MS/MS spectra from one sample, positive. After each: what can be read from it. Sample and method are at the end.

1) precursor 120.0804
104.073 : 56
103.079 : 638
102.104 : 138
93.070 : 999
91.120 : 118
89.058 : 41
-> Tentative composition C8H10N+. Retention 8.3 min.
Annotated peaks: m/z 93.070 C7H9+ loss of HCN

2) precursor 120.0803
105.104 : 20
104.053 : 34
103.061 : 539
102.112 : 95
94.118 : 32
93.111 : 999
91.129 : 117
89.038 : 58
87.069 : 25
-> Tentative composition C8H10N+. A better scan would help confirm this. Much of the strong signal is not assigned to this ion. Retention 8.3 min.

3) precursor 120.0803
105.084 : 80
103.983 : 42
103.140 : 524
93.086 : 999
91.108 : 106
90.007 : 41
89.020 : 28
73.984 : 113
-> Tentative composition C8H10N+. A better scan would help confirm this. Much of the strong signal is not assigned to this ion. Retention 8.3 min.

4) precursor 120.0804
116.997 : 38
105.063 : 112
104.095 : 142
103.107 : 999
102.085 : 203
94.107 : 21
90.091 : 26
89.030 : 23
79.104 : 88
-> Tentative composition C8H10N+. A better scan would help confirm this. Much of the strong signal is not assigned to this ion. Retention 8.3 min.

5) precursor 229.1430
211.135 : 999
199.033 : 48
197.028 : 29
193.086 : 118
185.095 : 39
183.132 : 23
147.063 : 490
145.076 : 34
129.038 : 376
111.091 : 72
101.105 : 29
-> Tentative composition C12H21O4+. A better scan would help confirm this. Retention 8.3 min.
Annotated peaks: m/z 211.135 C12H19O3+ loss of H2O

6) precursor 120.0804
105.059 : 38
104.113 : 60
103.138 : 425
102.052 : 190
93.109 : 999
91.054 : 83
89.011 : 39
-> Tentative composition C8H10N+. A better scan would help confirm this. Much of the strong signal is not assigned to this ion. Retention 8.3 min.

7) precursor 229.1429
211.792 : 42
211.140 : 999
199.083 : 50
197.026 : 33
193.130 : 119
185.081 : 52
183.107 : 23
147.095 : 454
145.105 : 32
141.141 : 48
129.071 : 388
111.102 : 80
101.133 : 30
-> The ion is C12H21O4+. A better scan would help confirm this. Much of the strong signal is not assigned to this ion. Retention 8.3 min.

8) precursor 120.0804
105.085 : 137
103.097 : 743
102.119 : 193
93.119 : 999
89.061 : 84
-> Tentative composition C8H10N+. A better scan would help confirm this. Much of the strong signal is not assigned to this ion. Retention 8.3 min.

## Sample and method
Organism: Homo sapiens
Instrument: LTQ Orbitrap Velos (Thermo Scientific)
Preparation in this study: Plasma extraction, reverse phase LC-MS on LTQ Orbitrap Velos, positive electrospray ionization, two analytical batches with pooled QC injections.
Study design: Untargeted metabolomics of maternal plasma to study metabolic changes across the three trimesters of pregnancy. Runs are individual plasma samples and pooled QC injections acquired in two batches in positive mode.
Sample: material: maternal plasma
Title: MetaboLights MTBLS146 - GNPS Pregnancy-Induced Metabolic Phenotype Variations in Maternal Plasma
